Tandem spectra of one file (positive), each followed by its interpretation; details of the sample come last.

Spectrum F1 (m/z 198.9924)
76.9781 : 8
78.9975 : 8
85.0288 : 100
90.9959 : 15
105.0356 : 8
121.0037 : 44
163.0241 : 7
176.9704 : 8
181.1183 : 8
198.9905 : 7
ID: Best ion formula, uncertain: C6H9Cl2O3+. Another ion of the same compound would help confirm this. Estimated probability 0.79. Retention 132 s.
Peak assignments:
198.9905: precursor
85.0288: C4H5O2+
76.9781: C2H2ClO+

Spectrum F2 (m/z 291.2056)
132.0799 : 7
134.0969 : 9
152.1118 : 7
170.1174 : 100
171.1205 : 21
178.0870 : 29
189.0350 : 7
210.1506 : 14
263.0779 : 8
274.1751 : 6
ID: Tentative formulas, best first: C17H27N2O2+, score 0.55. If right, neutral C17H26N2O2, [M+H]+. Assuming C17H27N2O2+: peaks explained: 178.0870 C10H12NO2+, 170.1174 C9H16NO2+, 134.0969 C9H12N+, 132.0799 C9H10N+. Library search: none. Retention 178 s.

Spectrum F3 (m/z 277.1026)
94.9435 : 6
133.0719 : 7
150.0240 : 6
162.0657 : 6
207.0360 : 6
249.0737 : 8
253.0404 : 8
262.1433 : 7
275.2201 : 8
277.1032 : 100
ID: Best ion formula, uncertain: C13H18NaO5+. Another ion of the same compound would help confirm this. Retention 200 s.

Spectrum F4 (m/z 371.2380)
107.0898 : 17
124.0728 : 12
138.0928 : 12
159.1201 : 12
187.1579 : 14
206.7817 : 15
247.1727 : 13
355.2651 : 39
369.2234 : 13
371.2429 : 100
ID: No formula scored well. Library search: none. Retention 269 s.

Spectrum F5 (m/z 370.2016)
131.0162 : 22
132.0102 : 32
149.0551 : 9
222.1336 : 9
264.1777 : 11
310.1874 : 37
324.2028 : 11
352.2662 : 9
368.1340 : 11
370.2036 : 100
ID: No formula scored well. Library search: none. Retention 272 s.

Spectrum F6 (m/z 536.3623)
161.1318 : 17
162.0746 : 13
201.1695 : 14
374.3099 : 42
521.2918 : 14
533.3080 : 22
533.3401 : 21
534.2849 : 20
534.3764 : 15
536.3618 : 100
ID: Losses from the precursor: C6H10O5 to 374.3099. Low-mass fragments fit 161.1318 C12H17+. No formula scored well. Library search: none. Retention 281 s.

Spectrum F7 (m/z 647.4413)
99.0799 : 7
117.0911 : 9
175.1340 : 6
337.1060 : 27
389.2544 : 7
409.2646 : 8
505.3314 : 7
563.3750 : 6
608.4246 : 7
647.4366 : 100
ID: Low-mass fragments fit 117.0911 C6H13O2+. No formula scored well. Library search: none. Retention 582 s.

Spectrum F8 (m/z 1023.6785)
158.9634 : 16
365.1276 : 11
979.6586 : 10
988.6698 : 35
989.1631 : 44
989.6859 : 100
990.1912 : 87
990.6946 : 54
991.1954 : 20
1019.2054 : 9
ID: Losses from the precursor: H2S to 989.6859. No formula scored well. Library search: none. Retention 600 s.

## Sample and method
Organism or sample type: Homo sapiens
Mass spectrometer: maXis
Material: feces
Project: Danone fermentation study
